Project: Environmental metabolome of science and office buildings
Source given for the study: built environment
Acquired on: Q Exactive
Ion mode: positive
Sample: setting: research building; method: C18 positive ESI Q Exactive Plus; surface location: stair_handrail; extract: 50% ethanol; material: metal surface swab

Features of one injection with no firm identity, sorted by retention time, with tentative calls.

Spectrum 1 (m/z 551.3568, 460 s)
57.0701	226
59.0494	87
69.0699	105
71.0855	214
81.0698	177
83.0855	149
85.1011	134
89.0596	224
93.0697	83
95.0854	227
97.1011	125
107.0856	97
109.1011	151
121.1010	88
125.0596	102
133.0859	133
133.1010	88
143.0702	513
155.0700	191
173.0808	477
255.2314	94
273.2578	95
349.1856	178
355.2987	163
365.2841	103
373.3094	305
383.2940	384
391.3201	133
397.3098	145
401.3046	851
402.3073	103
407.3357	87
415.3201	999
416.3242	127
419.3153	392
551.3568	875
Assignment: Losses from the precursor: C5H8O4 to 419.3153. Candidate ion formulas, none certain: C31H51O8+, score 0.87. If C31H51O8+: main product ions: 415.3201 C27H43O3+, 401.3046 C26H41O3+, 173.0808 C8H13O4+, 143.0702 C7H11O3+.

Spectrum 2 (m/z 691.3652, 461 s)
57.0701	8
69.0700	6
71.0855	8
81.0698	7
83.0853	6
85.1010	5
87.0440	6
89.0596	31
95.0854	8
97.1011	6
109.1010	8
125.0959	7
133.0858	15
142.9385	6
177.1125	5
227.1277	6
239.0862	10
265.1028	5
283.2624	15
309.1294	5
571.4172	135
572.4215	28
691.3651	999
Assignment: By mass alone: 133.0858 C6H13O3+, 125.0959 C8H13O+, 109.1010 C8H13+, 95.0854 C7H11+, 89.0596 C4H9O2+, 81.0698 C6H9+, 71.0855 C5H11+, 57.0701 C4H9+. Commonly read as 89.0596 (polyethylene glycol unit), though other structures fit.

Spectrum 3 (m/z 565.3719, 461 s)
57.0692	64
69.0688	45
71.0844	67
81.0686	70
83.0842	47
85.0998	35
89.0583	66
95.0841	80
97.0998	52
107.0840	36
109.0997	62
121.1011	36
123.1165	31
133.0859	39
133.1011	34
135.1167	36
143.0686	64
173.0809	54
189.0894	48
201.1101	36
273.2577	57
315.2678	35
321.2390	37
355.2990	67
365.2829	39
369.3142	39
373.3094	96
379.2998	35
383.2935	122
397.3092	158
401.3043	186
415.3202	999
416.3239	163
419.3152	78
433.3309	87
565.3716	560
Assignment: Ion formula probably C32H53O8+. Another ion of the same compound would help confirm this.
